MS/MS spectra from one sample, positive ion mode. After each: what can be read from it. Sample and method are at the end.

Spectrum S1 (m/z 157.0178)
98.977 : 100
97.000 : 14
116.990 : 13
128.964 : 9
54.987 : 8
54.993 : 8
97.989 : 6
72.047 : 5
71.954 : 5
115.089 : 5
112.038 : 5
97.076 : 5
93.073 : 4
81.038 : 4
Reads as inorganic or metal-containing ion. (p = 0.80). Eluted at 17.8 min.

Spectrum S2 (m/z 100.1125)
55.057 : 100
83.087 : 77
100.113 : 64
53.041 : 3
Composition C6H14N+; not identified further. Eluted at 18.0 min.

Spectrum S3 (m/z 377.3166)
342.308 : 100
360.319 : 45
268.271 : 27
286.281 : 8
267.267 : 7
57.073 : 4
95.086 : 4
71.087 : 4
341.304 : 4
Tentative formulas, best first: C21H46O3P+ (60% of fragment height). If right, neutral C21H45O3P, [M+H]+. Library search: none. Eluted at 3.7 min.

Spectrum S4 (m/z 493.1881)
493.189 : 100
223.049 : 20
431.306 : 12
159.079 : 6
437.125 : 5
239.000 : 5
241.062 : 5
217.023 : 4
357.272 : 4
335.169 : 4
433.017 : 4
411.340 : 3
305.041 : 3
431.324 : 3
Formula: undetermined. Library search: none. Eluted at 4.7 min.

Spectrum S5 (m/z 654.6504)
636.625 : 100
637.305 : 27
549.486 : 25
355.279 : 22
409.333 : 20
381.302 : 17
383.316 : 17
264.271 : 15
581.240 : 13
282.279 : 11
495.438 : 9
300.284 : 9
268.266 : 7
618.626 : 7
Tentative formulas, best first: C45H84NO+ (30% of fragment height). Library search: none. Eluted at 8.6 min.

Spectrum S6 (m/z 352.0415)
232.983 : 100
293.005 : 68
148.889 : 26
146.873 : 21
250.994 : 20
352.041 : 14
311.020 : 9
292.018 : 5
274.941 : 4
Formula: undetermined. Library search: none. Eluted at 18.8 min.

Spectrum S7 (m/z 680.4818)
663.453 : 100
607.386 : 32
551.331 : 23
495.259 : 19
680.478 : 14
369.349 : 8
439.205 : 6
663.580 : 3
Likely Tris(2,4-di-tert-butylphenyl)phosphate, CC(C)(C)c1ccc(OP(=O)(Oc2ccc(C(C)(C)C)cc2C(C)(C)C)Oc2ccc(C(C)(C)C)cc2C(C)(C)C)c(C(C)(C)C)c1 or a close isomer (C42H63O4P, [M+NH4]+). (p = 0.78). Eluted at 9.8 min.
Candidates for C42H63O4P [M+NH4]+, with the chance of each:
- Tris(2,4-di-tert-butylphenyl)phosphate, CC(C)(C)c1ccc(OP(=O)(Oc2ccc(C(C)(C)C)cc2C(C)(C)C)Oc2ccc(C(C)(C)C)cc2C(C)(C)C)c(C(C)(C)C)c1 (0.36)
- tris(3,5-ditert-butylphenyl) phosphate, CC(C)(C)c1cc(OP(=O)(Oc2cc(C(C)(C)C)cc(C(C)(C)C)c2)Oc2cc(C(C)(C)C)cc(C(C)(C)C)c2)cc(C(C)(C)C)c1 (0.04)
- none of these (0.60)
Peak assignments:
- 439.205 C26H32O4P+
- 551.331 C34H48O4P+
- 663.453 C42H64O4P+
- 680.478 C42H67NO4P+ precursor

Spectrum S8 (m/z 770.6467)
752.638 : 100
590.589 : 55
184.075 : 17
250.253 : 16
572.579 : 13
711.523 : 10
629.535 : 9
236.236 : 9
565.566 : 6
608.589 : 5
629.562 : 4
Probably HexCer 39:1;O2, C45H87NO8, as [M+H]+. (p = 0.88). Eluted at 7.7 min.
Peak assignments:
- 184.075 C12H10NO+
- 236.236 C16H30N+
- 250.253 C17H32N+
- 572.579 C39H74NO+
- 590.589 C39H76NO2+
- 629.535 C37H73O7+
- 752.638 C45H86NO7+

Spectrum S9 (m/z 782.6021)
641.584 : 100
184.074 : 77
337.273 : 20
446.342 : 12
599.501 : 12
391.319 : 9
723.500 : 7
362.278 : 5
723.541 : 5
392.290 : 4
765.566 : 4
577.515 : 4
Ion formula probably C45H85NO7P+. This scan alone may not settle the call. (p = 0.89). Eluted at 8.0 min.
Peak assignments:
- 184.074 C5H15NO4P+
- 337.273 C21H37O3+
- 391.319 C25H43O3+
- 446.342 C24H49NO4P+

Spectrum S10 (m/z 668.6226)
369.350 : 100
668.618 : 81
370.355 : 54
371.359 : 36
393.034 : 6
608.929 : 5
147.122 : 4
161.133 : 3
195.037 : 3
Ion formula probably C45H80NO2+. The selected precursor is its M+2 isotope peak. Eluted at 12.5 min.

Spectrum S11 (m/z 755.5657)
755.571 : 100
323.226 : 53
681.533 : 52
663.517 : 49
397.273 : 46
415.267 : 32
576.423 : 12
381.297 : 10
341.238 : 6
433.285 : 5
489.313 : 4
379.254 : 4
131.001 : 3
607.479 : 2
Tentative formulas, best first: C42H80N2O7P+ (92% of fragment height). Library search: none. Eluted at 3.8 min.

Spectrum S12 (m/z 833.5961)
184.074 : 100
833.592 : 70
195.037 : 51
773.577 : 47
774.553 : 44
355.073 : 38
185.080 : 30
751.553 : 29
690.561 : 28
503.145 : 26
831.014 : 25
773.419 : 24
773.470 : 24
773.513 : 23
Mass differences fit C2H4O2 to 773.577. Formula: undetermined. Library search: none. Eluted at 9.2 min.

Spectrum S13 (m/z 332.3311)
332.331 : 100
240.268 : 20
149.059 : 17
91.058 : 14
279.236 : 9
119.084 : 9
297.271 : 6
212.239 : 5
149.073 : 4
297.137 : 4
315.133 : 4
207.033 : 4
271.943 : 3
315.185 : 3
Tentatively Benzyl-dimethyl-tetradecylammonium, CCCCCCCCCCCCCC[N+](C)(C)Cc1ccccc1 or a related isomer (C23H42N, [M]+). Eluted at 3.1 min.

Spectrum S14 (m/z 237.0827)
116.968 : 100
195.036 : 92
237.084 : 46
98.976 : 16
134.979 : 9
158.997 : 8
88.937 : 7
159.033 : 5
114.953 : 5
Likely calcium adduct ion: CaC8H21O3S+. (p = 0.93). Eluted at 18.9 min.

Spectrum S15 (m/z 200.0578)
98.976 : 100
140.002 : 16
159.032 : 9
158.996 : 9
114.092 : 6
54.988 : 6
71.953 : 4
Likely calcium adduct ion: CaC7H14NO3+. (p = 0.58). Eluted at 13.9 min.

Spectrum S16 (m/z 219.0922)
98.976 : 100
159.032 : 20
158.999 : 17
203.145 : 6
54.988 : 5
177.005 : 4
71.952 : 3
Reads as metal adduct ion. (p = 0.71). Eluted at 7.6 min.

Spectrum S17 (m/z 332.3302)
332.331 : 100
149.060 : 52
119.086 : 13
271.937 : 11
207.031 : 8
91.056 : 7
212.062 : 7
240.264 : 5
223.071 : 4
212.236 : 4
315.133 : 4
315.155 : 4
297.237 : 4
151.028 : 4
Ion formula probably C23H42N+. This spectrum alone may not be enough to confirm it. Eluted at 19.3 min.

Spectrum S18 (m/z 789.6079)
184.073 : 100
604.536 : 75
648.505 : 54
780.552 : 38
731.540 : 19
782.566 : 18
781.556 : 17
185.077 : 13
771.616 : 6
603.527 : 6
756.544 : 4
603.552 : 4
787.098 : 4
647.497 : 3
Ion formula probably C43H86N2O8P+. Eluted at 6.0 min.
Peak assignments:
- 184.073 C5H15NO4P+
- 603.527 C34H72N2O4P+
- 731.540 C39H76N2O8P+

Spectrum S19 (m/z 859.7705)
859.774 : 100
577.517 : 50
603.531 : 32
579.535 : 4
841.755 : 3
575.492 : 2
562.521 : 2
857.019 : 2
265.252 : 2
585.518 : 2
Ion formula probably C55H103O6+. Eluted at 10.7 min.
Peak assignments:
- 577.517 C37H69O4+
- 579.535 C37H71O4+
- 859.774 C55H103O6+ precursor

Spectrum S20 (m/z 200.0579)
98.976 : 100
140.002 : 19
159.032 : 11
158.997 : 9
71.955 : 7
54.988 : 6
Likely calcium adduct ion: CaC7H14NO3+. (p = 0.58). Eluted at 4.2 min.

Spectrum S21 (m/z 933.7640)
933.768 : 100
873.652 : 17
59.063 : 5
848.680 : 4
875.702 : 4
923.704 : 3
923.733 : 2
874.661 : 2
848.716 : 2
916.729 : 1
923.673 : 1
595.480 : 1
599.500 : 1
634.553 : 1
Ion formula probably C59H101N2O6+. Another ion of the same compound would help confirm this. Eluted at 9.9 min.

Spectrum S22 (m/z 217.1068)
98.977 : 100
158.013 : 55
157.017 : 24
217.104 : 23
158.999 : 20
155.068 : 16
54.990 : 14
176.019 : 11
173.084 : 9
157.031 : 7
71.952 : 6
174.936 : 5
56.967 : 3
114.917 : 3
Ion formula probably C10H17O5+. This spectrum alone may not be enough to confirm it. Eluted at 18.4 min.

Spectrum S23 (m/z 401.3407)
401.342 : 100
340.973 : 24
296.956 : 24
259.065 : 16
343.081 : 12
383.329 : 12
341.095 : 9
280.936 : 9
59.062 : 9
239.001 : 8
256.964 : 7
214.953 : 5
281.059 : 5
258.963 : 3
Ion formula probably C27H45O2+. This scan alone may not settle the call. Eluted at 17.4 min.

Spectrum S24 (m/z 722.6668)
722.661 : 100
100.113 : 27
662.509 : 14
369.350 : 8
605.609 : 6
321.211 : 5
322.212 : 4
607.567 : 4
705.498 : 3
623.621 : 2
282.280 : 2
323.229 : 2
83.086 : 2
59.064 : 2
By mass alone: 100.113 C6H14N+, 83.086 C6H11+. Formula: undetermined. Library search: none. Eluted at 8.6 min.

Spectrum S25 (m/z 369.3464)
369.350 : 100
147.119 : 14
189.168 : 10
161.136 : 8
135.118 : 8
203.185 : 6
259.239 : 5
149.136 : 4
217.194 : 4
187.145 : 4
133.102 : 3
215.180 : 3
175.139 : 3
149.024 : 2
By mass alone: 135.118 C10H15+, 133.102 C10H13+. Formula: undetermined. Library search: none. Eluted at 8.0 min.

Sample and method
Organism: Homo sapiens
Sample metadata: method: positive mode QTOF; material: fasted plasma; clinical group: bipolar disorder (type I)
Study: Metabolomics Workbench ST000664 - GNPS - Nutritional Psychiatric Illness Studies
